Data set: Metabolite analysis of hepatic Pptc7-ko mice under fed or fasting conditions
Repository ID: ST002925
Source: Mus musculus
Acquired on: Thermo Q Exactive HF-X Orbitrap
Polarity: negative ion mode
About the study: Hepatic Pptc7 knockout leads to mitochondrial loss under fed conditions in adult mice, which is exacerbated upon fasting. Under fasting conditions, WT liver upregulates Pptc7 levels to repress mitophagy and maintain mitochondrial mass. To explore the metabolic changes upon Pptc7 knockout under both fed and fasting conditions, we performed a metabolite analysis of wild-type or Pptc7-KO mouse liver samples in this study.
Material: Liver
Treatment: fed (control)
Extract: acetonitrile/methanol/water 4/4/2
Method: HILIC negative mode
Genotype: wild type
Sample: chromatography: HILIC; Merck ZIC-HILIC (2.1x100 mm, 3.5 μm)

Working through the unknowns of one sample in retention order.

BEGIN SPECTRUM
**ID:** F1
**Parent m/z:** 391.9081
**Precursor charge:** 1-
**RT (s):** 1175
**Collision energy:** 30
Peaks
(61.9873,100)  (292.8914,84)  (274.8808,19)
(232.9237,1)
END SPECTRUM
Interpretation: Likely inorganic or metal-containing ion.

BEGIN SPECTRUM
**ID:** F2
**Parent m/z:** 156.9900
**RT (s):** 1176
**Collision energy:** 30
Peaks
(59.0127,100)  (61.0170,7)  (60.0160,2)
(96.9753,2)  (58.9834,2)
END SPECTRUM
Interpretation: Mass differences fit H3PO4 to 59.0127. No formula scored well. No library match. The spectrum may be mixed.

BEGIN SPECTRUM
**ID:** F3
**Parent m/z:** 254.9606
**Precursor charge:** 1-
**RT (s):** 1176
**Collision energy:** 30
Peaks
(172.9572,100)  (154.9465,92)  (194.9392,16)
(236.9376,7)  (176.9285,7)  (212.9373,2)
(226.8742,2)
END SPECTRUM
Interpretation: Likely inorganic or metal-containing ion. The spectrum may be mixed.

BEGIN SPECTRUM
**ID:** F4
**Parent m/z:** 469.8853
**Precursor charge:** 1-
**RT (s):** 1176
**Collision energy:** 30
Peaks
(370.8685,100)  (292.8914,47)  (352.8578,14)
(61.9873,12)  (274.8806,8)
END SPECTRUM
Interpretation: Likely inorganic or metal-containing ion.

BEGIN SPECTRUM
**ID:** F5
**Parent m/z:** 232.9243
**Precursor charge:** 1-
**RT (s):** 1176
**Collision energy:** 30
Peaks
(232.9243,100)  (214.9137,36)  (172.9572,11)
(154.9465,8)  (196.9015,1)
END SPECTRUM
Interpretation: Likely inorganic or metal-containing ion.

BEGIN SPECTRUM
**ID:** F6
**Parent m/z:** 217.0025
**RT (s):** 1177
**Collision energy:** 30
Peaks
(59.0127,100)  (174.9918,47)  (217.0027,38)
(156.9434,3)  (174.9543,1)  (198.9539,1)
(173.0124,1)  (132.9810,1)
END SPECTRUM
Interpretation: Mass differences fit C2H2O to 174.9918. Formula candidates: C4H11O6P2- 0.32. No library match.

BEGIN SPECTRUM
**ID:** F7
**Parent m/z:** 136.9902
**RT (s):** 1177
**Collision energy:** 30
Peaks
(94.9796,100) [CH3O3S- loss of C2H2O]  (76.9690,10) [CHO2S- loss of C2H4O2]  (91.8757,5)
(84.9153,5)
END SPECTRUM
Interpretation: Best ion formula, uncertain: C3H5O4S-.

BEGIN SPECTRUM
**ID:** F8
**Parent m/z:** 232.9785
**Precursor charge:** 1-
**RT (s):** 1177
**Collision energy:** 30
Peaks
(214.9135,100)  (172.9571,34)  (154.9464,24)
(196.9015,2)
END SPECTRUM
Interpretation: Likely inorganic or metal-containing ion. The spectrum may be mixed.

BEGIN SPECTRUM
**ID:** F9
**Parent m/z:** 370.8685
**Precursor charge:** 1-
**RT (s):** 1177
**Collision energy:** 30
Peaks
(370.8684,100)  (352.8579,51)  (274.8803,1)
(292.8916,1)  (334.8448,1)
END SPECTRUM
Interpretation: Likely inorganic or metal-containing ion.

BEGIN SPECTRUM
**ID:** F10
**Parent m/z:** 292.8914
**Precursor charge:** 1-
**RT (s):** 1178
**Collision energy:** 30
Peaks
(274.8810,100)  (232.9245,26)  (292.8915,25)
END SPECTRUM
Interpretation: Likely inorganic or metal-containing ion. This scan alone may not settle the call.

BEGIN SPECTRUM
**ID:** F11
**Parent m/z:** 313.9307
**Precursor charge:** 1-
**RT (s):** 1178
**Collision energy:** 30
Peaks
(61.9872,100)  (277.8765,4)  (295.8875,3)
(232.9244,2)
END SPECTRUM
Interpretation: Likely inorganic or metal-containing ion.

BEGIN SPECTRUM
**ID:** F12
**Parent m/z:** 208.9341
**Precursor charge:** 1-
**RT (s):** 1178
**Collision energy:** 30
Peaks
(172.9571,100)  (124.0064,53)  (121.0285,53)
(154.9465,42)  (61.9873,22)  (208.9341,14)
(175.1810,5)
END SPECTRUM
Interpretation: Likely metal adduct ion.

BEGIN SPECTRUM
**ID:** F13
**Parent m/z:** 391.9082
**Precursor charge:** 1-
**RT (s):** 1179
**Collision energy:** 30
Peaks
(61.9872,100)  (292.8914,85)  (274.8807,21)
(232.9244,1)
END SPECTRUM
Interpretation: Likely inorganic or metal-containing ion.

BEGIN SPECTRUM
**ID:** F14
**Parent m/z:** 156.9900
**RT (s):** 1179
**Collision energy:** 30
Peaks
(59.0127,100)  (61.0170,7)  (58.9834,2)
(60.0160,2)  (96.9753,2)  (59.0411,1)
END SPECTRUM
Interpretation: Mass differences fit H3PO4 to 59.0127. No formula scored well. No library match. The spectrum may be mixed.

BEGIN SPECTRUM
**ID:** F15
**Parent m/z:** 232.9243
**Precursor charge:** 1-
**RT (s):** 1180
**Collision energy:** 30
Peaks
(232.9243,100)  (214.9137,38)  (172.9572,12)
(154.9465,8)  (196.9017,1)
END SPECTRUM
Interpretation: Likely inorganic or metal-containing ion.

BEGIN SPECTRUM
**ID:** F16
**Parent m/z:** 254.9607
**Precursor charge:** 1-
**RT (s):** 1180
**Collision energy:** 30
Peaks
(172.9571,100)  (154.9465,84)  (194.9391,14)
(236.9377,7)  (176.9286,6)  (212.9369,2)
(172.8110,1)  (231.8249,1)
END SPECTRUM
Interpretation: Likely inorganic or metal-containing ion. The spectrum may be mixed.
